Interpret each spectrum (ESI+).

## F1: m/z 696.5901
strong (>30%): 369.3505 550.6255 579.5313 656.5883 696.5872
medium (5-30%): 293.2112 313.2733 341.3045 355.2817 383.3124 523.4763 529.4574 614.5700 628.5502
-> A weak lead: CE 18:3;O2, C45H74O4, [M+NH4]+. Confidence 0.56. RT = 8.4 min.
Assigned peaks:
696.5872 = C45H78NO4+ precursor
579.5313 = C37H71O4+ (C8H7N lost)
369.3505 = C27H45+
355.2817 = C21H39O4+
341.3045 = C21H41O3+
313.2733 = C19H37O3+
293.2112 = C18H29O3+

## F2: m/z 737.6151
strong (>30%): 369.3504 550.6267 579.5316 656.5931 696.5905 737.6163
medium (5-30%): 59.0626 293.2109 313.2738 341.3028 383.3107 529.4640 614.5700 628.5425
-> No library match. Candidate ion formulas, none certain: C40H86N2O7P+ 0.33. RT = 8.4 min

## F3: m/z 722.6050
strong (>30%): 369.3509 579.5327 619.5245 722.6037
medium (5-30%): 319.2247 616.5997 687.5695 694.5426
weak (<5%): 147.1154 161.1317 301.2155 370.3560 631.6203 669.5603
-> Probably CE 20:4;O2, C47H76O4, as [M+NH4]+. Confidence 0.88. RT = 8.5 min.
Assigned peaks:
722.6037 = C47H80NO4+ precursor
687.5695 = C47H75O3+ (H2O + NH3 lost)
669.5603 = C47H73O2+ (2 H2O + NH3 lost)
619.5245 = C46H67+ (CH13NO4 lost)
579.5327 = C37H71O4+ (C10H9N lost)
369.3509 = C27H45+
319.2247 = C20H31O3+
301.2155 = C20H29O2+

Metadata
Source: Homo sapiens
Study design: Human plasma lipidomics after dietary interventions: a saturated versus monounsaturated fat diet for 4 weeks, or overfeeding for 2 weeks. Runs are mostly individual plasma samples plus reference pooled samples.
Sample: material: plasma
Title: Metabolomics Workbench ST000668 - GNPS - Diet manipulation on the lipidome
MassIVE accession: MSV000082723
